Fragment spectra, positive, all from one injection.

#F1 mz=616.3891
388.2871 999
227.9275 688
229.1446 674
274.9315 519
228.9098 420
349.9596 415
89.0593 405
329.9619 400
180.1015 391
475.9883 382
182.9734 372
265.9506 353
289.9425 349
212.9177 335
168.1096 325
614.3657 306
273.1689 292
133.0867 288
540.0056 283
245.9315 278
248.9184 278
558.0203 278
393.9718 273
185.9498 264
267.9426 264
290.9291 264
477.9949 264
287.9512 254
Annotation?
Best ion formula, uncertain: C28H58NO13+. This scan alone may not settle the call. Some main peaks are unassigned, so the spectrum may be mixed. Retention 248 s.

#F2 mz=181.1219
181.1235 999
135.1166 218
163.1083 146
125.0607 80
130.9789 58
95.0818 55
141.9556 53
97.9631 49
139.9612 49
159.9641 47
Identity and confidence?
Neutral losses: CH2O2 to 135.1166. Small ions: 135.1166 C10H15+. Retention 249 s.

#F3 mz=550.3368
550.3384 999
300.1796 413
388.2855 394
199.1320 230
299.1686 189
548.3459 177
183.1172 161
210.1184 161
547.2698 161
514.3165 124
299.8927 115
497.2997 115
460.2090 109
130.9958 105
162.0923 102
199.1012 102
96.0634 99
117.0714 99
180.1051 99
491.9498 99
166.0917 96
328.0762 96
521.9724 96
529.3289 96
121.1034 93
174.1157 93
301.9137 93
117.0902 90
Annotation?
Best ion formula, uncertain: C30H48NO8+. Retention 249 s.

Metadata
Organism: Homo sapiens
MS platform: maXis impact HD
Material: stool (fecal swab)
Extract: 90% ethanol-water
Method: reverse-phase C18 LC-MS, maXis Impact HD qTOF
Title: American Gut Phase 1 - Metabolomics
Repository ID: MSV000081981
